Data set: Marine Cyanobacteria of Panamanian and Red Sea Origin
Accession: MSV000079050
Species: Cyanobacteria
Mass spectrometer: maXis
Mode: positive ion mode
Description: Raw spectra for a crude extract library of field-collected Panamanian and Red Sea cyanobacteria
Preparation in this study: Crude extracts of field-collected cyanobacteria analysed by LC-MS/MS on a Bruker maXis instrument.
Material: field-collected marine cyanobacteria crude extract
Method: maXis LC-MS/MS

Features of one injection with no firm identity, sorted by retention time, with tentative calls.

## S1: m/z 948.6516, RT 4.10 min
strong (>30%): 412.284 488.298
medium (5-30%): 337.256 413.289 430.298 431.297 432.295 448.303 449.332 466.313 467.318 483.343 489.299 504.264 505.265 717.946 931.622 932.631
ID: Mass differences fit NH3 to 931.622. Tentatively glycocholic acid, CC(CCC(=O)NCC(=O)O)C1CCC2C3C(O)CC4CC(O)CCC4(C)C3CC(O)C12C or a related isomer (C26H43NO6, [2M+NH4]+). This ion alone may not settle the call. Confidence 0.60.

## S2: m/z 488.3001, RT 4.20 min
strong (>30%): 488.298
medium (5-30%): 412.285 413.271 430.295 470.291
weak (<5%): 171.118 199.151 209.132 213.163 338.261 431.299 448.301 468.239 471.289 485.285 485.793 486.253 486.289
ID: Mass differences fit H2O to 470.291, C2H5NO2 to 413.271. Ion formula probably C26H43NNaO6+. Likely class: Steroids and steroid derivatives. Confidence 0.83.

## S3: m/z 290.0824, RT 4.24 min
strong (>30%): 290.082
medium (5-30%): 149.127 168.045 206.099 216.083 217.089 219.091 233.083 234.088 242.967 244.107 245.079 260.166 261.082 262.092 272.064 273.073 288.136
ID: Mass differences fit C2H2O3 to 216.083. Ion formula probably C18H12NO3+.

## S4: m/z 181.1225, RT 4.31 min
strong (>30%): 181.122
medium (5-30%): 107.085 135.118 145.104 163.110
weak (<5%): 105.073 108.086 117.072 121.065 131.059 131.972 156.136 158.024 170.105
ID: Mass differences fit CH2O2 to 135.118. Ion C11H17O2+, likely [M+H]+ of C11H16O2; structure open.

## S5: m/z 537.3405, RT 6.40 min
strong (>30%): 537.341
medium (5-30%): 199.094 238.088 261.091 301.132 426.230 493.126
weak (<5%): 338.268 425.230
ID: Ion formula probably C28H50NaO8+. A better scan would help confirm this.

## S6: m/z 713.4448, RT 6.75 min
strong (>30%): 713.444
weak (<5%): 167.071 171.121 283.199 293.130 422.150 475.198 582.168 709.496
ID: The ion is C36H66NaO12+. This ion alone may not settle the call.

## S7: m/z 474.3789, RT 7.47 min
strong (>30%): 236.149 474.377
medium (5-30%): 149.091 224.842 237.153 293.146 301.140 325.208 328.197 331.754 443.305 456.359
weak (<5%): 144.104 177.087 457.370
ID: Ion formula probably C26H52NO6+.

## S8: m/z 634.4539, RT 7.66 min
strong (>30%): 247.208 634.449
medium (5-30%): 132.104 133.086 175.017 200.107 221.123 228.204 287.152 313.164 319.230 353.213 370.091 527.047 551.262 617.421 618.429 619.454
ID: Ion formula probably C33H64NO10+. Confidence 0.60.

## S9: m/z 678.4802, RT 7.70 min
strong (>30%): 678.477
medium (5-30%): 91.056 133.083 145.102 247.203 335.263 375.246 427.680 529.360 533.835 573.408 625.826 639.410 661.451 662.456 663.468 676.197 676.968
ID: Mass differences fit NH3 to 661.451. Ion formula probably C35H68NO11+. A better scan would help confirm this.

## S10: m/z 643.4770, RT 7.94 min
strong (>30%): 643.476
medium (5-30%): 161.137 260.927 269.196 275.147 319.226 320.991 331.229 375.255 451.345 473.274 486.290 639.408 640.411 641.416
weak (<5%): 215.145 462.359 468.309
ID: Ion formula probably C34H68NaO9+. This ion alone may not settle the call.

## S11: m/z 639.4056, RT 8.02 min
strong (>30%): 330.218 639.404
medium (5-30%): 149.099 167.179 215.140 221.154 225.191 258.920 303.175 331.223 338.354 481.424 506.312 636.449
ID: Tentatively Nonoxynol-9, CCCCCCCCCc1ccc(OCCOCCOCCOCCOCCOCCOCCOCCOCCO)cc1 or a related isomer (C33H60O10, [M+Na]+). This ion alone may not settle the call. Confidence 0.65.

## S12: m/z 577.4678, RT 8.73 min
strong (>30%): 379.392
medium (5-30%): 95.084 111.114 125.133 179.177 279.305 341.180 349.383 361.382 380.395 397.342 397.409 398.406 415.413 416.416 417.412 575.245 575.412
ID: Mass differences fit C6H10O5 to 415.413. Tentatively CC(O)CCCCCCCCCCCCCCCCCCCCCC(O)CCOC1OC(CO)C(O)C(O)C1O or a related isomer (C32H64O8, [M+H]+). Confidence 0.63.
Possible structures for C32H64O8 [M+H]+ (probability): CC(O)CCCCCCCCCCCCCCCCCCCCCC(O)CCOC1OC(CO)C(O)C(O)C1O (47%); other (53%)

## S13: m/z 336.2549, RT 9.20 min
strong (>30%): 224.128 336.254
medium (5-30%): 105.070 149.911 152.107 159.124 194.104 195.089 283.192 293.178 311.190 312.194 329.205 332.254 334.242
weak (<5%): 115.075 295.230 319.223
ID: Ion formula probably C20H34NO3+. Confidence 0.56.

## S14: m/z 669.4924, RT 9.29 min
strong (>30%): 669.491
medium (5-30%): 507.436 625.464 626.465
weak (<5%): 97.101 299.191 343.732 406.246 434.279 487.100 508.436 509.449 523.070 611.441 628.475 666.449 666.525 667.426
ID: Mass differences fit C6H10O5 to 507.436. Ion C36H70NaO9+, likely [M+Na]+ of C36H70O9; structure open. This ion alone may not settle the call. Confidence 0.85.

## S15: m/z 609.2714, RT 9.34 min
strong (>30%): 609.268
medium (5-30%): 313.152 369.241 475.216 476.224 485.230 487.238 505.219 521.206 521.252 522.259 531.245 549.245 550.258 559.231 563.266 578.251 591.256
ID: Mass differences fit H2O to 591.256, CH2O2 to 563.266, C2H4O2 to 549.245. Ion formula probably C35H37N4O6+. Confidence 0.60.

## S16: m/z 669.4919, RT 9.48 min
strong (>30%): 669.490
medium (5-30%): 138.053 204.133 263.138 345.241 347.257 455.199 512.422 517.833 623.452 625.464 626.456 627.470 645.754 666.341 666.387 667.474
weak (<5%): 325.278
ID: Mass differences fit C2H6O to 623.452. Ion formula probably C36H70NaO9+. This ion alone may not settle the call.

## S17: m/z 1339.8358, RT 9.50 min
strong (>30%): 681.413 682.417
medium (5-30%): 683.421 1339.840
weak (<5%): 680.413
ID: The ion is C84H116NaO12+. Much of the strong signal is not assigned to this ion.

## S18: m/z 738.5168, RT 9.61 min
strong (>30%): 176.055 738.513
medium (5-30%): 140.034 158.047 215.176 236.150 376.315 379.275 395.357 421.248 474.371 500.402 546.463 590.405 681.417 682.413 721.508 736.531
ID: Ion formula probably C41H72NO10+. A better scan would help confirm this. Confidence 0.84.

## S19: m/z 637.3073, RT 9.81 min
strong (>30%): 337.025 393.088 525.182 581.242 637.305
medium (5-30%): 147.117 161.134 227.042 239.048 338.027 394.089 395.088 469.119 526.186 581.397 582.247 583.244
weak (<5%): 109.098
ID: Mass differences fit C4H8 to 581.242. Ion formula probably C33H51O8P2+. Confidence 0.58.
Possible structures for C33H50O8P2 [M+H]+ (probability): CC(C)(C)c1ccc(OP2(=O)OCC3(CO2)COP(=O)(Oc2ccc(C(C)(C)C)cc2C(C)(C)C)OC3)c(C(C)(C)C)c1 (47%); other (53%)

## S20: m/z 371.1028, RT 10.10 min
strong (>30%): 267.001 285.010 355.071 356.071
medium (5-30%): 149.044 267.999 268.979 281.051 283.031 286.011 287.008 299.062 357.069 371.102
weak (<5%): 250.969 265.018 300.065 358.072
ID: Likely siloxane background ion. Confidence 0.95.

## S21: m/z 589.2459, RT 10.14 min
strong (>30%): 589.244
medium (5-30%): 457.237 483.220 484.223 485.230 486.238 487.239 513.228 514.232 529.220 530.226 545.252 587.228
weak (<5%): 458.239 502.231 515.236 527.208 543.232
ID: Mass differences fit CO2 to 545.252, C2H4O2 to 529.220. Ion formula probably C35H33N4O5+. Confidence 0.58.
Possible structures for C35H32N4O5 [M+H]+ (probability): C=Cc1c(C)c2cc3nc(c4c5[nH]c(cc6nc(cc1[nH]2)C(C)=C6CC)c(C)c5C(=O)C4C(=O)OC)C(C=CC(=O)O)=C3C (47%); other (53%)

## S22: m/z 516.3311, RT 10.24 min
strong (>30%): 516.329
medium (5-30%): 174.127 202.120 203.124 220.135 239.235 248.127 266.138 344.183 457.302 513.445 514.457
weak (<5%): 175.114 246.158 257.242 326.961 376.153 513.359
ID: Ion C28H47NNaO6+, likely [M+Na]+ of C28H47NO6; structure open. A better scan would help confirm this. Confidence 0.80.

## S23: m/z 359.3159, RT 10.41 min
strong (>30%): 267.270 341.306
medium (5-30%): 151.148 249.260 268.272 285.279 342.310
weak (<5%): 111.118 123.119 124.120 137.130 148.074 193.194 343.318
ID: Mass differences fit H2O to 341.306. Likely the lipid MG 18:0 (C21H42O4, [M+H]+). Confidence 0.73.

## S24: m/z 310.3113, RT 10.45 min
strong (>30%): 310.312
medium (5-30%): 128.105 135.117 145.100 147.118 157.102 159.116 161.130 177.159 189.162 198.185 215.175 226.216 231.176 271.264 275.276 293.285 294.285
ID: Mass differences fit NH3 to 293.285, H2O + NH3 to 275.276. Ion formula probably C20H40NO+.

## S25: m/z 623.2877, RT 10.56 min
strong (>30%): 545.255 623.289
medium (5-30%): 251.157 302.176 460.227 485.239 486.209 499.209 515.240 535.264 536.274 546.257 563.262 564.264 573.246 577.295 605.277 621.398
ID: Mass differences fit H2O to 605.277, C2H4O2 to 563.262. Ion C36H39N4O6+, likely [M+H]+ of C36H38N4O6; structure open. A better scan would help confirm this. Confidence 0.84.
